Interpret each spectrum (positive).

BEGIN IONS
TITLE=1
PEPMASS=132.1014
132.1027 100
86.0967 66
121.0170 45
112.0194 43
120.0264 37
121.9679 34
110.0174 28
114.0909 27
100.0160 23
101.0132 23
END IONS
Ion C6H14NO2+, likely [M+H]+ of C6H13NO2; structure open. Much of the strong signal is not assigned to this ion. Retention time: 12.0 min.

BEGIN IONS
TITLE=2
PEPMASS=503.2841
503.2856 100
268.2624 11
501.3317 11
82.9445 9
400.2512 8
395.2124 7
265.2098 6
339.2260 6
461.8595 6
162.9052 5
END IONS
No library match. No formula scored well. Retention time: 12.0 min.

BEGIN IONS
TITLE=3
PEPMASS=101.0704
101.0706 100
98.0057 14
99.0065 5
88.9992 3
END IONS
Ion formula probably C4H9N2O+. Retention time: 12.1 min.

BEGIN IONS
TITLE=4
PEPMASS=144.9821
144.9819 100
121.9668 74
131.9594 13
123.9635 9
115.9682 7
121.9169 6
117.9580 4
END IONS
Likely inorganic or metal-containing ion. Estimated probability 0.80. Retention time: 12.1 min.

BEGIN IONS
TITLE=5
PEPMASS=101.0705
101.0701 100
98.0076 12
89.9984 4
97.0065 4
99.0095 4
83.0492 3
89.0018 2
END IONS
Ion formula probably C4H9N2O+. This scan alone may not settle the call. Retention time: 12.1 min.

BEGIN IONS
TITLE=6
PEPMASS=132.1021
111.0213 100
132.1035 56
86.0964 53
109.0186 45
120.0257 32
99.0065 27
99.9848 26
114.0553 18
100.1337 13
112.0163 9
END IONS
Ion formula C6H14NO2+; adduct and structure open. Much of the strong signal is not assigned to this ion. Retention time: 12.1 min.

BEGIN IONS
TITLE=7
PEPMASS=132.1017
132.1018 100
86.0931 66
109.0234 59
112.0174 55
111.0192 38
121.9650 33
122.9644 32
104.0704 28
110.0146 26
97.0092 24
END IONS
Ion formula C6H14NO2+; adduct and structure open. Much of the strong signal is not assigned to this ion. Retention time: 12.1 min.

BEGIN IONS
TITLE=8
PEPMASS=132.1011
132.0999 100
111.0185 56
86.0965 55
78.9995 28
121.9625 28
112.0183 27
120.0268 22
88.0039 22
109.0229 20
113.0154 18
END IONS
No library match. No formula scored well. Mass differences fit CH2O2 to 86.0965. Small ions: 86.0965 C5H12N+. Retention time: 12.1 min.

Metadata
Species: Mus musculus
Instrument: maXis
Run details: treatment: saline, no Streptococcus; material: fluid
Project: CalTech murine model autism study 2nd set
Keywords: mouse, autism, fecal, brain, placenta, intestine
